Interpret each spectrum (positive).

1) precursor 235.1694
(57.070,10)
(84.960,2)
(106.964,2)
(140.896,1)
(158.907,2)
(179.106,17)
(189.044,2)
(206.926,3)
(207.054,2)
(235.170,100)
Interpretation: Ion C15H23O2+, likely [M+H]+ of C15H22O2; structure open. Retention time: 848 s. Collision energy 32.
Peaks:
- 235.170: C15H23O2+ precursor
- 179.106: C11H15O2+ (loss of C4H8)
- 57.070: C4H9+
Ranked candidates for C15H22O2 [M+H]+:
- Petasol, C=C(C)C1CC2(C)C(=CC1=O)CCC(O)C2C: 23%
- 3,5-Ditert-butyl-4-hydroxybenzaldehyde, CC(C)(C)c1cc(C=O)cc(C(C)(C)C)c1O: 12%
- something else: 65%

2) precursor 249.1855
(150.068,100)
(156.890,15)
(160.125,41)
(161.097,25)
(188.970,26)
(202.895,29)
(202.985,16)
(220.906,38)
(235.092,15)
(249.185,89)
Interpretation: Best ion formula, uncertain: C16H25O2+. This scan alone may not settle the call. The spectrum may be mixed. Retention time: 856 s. Collision energy 32.

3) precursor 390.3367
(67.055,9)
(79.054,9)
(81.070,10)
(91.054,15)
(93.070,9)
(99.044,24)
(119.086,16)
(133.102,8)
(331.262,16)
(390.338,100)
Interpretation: Probably FA 20:4 ester of choline, C25H44NO2, as [M]+. Retention time: 851 s. Collision energy 32.
Peaks:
- 390.338: C25H44NO2+ precursor
- 133.102: C10H13+
- 119.086: C9H11+
- 99.044: C5H7O2+
- 93.070: C7H9+
- 91.054: C7H7+
- 81.070: C6H9+
- 79.054: C6H7+
- 67.055: C5H7+

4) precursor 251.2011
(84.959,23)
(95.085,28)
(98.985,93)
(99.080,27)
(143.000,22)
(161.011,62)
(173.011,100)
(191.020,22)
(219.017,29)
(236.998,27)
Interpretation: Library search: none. No confident formula. Small ions: 99.080 C6H11O+, 95.085 C7H11+. The spectrum may be mixed. Retention time: 854 s. Collision energy 32.

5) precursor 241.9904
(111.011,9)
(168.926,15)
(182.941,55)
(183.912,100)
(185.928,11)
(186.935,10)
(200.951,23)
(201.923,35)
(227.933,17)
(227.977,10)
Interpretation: Likely inorganic or metal-containing ion. Retention time: 848 s. Collision energy 32.

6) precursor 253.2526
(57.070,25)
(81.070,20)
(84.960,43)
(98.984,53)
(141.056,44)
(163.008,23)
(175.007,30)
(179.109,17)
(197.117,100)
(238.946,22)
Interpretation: Best ion formula, uncertain: C17H33O+. This spectrum alone may not be enough to confirm it. Much of the strong signal is not assigned to this ion. The spectrum may be mixed. Retention time: 857 s. Collision energy 32.

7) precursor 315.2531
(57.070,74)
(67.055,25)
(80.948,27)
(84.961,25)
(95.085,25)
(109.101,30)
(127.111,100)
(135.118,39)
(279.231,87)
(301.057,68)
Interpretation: Ion C18H35O4+, likely [M+H]+ of C18H34O4; structure open. Retention time: 849 s. Collision energy 32.
Peaks:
- 135.118: C10H15+
- 127.111: C8H15O+
- 109.101: C8H13+
- 95.085: C7H11+
- 67.055: C5H7+
- 57.070: C4H9+

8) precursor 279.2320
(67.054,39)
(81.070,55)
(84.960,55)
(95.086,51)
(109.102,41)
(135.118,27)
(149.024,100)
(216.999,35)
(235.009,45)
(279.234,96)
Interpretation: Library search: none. No confident formula. Small ions: 109.102 C8H13+, 95.086 C7H11+, 81.070 C6H9+, 67.054 C5H7+. Retention time: 850 s. Collision energy 32.

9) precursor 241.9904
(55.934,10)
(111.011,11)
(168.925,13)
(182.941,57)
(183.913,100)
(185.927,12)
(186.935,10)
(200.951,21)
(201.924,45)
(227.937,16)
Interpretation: Likely inorganic or metal-containing ion. Retention time: 853 s. Collision energy 32.

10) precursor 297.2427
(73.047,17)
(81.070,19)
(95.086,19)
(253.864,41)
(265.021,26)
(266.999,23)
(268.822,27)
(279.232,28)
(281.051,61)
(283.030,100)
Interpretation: Best ion formula, uncertain: C18H33O3+. Much of the strong signal is not assigned to this ion. The spectrum may be mixed. Retention time: 857 s. Collision energy 32.

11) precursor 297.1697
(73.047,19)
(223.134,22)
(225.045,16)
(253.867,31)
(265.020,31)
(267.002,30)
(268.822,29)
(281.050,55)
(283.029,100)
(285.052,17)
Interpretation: Likely magnesium adduct ion: MgC10H29N2O4S+. Retention time: 851 s. Collision energy 32.

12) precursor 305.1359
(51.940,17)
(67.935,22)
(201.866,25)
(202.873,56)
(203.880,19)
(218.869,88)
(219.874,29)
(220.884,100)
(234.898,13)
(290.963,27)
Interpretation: The ion is C15H22NaO5+. This ion alone may not settle the call. Much of the strong signal is not assigned to this ion. The spectrum may be mixed. Retention time: 851 s. Collision energy 32.

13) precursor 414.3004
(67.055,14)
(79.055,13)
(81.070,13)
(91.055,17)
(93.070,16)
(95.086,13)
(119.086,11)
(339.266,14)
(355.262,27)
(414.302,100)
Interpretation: Ion C26H40NO3+, likely [M+H-2H2O]+ of C26H43NO5; structure open. The spectrum may be mixed. Retention time: 850 s. Collision energy 32.
Peaks:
- 414.302: C26H40NO3+ precursor
- 119.086: C9H11+
- 95.086: C7H11+
- 93.070: C7H9+
- 91.055: C7H7+
- 81.070: C6H9+
- 79.055: C6H7+
- 67.055: C5H7+

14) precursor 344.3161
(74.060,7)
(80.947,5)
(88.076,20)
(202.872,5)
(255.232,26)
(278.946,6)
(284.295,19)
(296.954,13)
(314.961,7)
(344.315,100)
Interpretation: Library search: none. Ranked ion formulas (unconfirmed): C20H42NO3+ (score 0.80, explains 49%). If C20H42NO3+: main product ions: 284.295 C18H38NO+, 255.232 C16H31O2+, 88.076 C4H10NO+, 74.060 C3H8NO+. Losses from the precursor: C2H4O2 to 284.295. The spectrum may be mixed. Retention time: 856 s. Collision energy 32.

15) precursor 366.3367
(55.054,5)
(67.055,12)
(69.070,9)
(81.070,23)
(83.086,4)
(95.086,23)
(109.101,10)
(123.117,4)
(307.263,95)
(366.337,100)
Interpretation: A weak lead: FA 18:2 ester of choline, C23H44NO2, [M]+. Retention time: 853 s. Collision energy 32.
Peaks:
- 366.337: C23H44NO2+ precursor
- 307.263: C20H35O2+ (loss of C3H9N)
- 109.101: C8H13+
- 95.086: C7H11+
- 83.086: C6H11+
- 81.070: C6H9+
- 69.070: C5H9+
- 67.055: C5H7+
- 55.054: C4H7+

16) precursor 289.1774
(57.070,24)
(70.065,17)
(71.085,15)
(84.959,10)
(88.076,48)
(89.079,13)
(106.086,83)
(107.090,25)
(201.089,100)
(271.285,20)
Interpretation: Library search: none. No confident formula. Small ions: 106.086 C4H12NO2+, 88.076 C4H10NO+, 71.085 C5H11+, 70.065 C4H8N+, 57.070 C4H9+. Possible markers: 70.065 (proline immonium). The spectrum may be mixed. Retention time: 854 s. Collision energy 32.

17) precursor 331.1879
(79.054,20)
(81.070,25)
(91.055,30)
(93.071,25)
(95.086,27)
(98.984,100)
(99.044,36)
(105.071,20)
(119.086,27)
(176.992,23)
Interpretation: Best ion formula, uncertain: C18H28NaO4+. The spectrum may be mixed. Retention time: 848 s. Collision energy 32.
Peaks:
- 119.086: C9H11+
- 105.071: C8H9+
- 99.044: C5H7O2+
- 95.086: C7H11+
- 93.071: C7H9+
- 91.055: C7H7+
- 81.070: C6H9+
- 79.054: C6H7+

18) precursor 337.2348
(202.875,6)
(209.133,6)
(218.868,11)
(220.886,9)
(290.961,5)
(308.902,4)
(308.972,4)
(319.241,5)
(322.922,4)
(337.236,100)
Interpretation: The ion is C18H34NaO4+. This ion alone may not settle the call. The spectrum may be mixed. Retention time: 851 s. Collision energy 32.

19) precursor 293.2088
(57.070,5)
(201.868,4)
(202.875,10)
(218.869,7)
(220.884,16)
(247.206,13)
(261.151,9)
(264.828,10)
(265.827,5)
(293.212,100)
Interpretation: Likely inorganic or metal-containing ion. This scan alone may not settle the call. The spectrum may be mixed. Retention time: 849 s. Collision energy 32.

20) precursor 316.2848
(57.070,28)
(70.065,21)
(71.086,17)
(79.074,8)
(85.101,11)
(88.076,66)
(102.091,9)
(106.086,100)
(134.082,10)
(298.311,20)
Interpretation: Ion C18H38NO3+, likely [M+H]+ of C18H37NO3; structure open. The spectrum may be mixed. Retention time: 852 s. Collision energy 32.
Peaks:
- 134.082: C5H12NO3+
- 106.086: C4H12NO2+
- 102.091: C5H12NO+
- 88.076: C4H10NO+
- 85.101: C6H13+
- 71.086: C5H11+
- 70.065: C4H8N+
- 57.070: C4H9+
Ranked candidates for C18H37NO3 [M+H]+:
- N,N-bis(2-hydroxyethyl)tetradecanamide, CCCCCCCCCCCCCC(=O)N(CCO)CCO: 25%
- something else: 75%

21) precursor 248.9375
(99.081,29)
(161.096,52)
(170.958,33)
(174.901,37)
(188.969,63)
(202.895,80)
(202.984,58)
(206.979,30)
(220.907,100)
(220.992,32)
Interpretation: Likely inorganic or metal-containing ion. The spectrum may be mixed. Retention time: 849 s. Collision energy 32.

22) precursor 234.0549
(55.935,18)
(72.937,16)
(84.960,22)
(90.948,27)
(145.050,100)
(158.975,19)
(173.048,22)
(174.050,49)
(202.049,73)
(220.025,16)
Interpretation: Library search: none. No confident formula. Small ions: 145.050 C6H9O4+. Retention time: 855 s. Collision energy 32.

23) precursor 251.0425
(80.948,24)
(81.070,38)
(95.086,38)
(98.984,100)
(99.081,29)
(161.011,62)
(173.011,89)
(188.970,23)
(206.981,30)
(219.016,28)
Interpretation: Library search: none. No confident formula. Small ions: 99.081 C6H11O+. The spectrum may be mixed. Retention time: 849 s. Collision energy 32.

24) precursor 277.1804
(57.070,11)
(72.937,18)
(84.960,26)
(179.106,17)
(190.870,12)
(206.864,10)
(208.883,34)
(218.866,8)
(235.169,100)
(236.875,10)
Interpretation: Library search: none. No confident formula. Losses from the precursor: C2H2O to 235.169. Small ions: 57.070 C4H9+. The spectrum may be mixed. Retention time: 851 s. Collision energy 32.

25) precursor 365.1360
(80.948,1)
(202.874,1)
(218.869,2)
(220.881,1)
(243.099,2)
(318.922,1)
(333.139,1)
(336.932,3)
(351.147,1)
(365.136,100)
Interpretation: The ion is C20H22NaO5+. This ion alone may not settle the call. Retention time: 848 s. Collision energy 32.

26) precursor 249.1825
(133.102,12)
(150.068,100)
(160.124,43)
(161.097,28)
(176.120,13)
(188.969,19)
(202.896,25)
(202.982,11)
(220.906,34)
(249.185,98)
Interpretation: Likely inorganic or metal-containing ion. This scan alone may not settle the call. The spectrum may be mixed. Retention time: 854 s. Collision energy 32.

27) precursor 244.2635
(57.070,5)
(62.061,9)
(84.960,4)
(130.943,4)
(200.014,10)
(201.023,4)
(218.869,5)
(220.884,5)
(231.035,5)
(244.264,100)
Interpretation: Ion C15H34NO+, likely [M+H]+ of C15H33NO; structure open. The spectrum may be mixed. Retention time: 853 s. Collision energy 32.

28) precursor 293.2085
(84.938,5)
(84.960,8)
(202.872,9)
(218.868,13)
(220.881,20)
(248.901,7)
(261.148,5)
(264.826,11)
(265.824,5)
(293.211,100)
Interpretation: Likely inorganic or metal-containing ion. Retention time: 853 s. Collision energy 32.

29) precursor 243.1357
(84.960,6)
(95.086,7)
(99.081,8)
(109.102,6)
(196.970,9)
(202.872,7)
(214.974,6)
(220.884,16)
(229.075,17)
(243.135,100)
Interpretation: The ion is C14H20NaO2+. This ion alone may not settle the call. Retention time: 854 s. Collision energy 32.

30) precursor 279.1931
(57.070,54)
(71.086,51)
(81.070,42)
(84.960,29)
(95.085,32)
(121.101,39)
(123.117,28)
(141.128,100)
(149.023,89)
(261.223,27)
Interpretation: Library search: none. No confident formula. Small ions: 141.128 C9H17O+, 123.117 C9H15+, 95.085 C7H11+, 81.070 C6H9+, 71.086 C5H11+, 57.070 C4H9+. The spectrum may be mixed. Retention time: 855 s. Collision energy 32.

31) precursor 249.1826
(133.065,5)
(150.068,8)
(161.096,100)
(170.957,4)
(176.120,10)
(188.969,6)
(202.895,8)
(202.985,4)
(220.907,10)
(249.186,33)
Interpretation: Ion C16H25O2+, likely [M+H]+ of C16H24O2; structure open. The spectrum may be mixed. Retention time: 850 s. Collision energy 32.
Peaks:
- 249.186: C16H25O2+ precursor
- 176.120: C12H16O+•
- 161.096: C11H13O+ (loss of C5H12O)
- 133.065: C9H9O+

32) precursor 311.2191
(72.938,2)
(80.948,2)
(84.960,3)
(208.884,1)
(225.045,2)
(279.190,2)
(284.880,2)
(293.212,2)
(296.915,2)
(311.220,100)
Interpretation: Best ion formula, uncertain: C16H32NaO4+. This scan alone may not settle the call. Retention time: 852 s. Collision energy 32.

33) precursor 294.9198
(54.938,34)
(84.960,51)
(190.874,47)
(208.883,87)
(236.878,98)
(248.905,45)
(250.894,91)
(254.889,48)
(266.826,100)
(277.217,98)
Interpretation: Likely inorganic or metal-containing ion. This scan alone may not settle the call. The spectrum may be mixed. Retention time: 854 s. Collision energy 32.

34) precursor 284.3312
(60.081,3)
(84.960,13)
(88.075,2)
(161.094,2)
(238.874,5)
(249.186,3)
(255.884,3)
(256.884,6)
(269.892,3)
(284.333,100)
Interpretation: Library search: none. No confident formula. Small ions: 60.081 C3H10N+. Retention time: 850 s. Collision energy 32.

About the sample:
Organism or sample type: Homo sapiens
Instrument: Thermo Q Exactive HF-X Orbitrap
Study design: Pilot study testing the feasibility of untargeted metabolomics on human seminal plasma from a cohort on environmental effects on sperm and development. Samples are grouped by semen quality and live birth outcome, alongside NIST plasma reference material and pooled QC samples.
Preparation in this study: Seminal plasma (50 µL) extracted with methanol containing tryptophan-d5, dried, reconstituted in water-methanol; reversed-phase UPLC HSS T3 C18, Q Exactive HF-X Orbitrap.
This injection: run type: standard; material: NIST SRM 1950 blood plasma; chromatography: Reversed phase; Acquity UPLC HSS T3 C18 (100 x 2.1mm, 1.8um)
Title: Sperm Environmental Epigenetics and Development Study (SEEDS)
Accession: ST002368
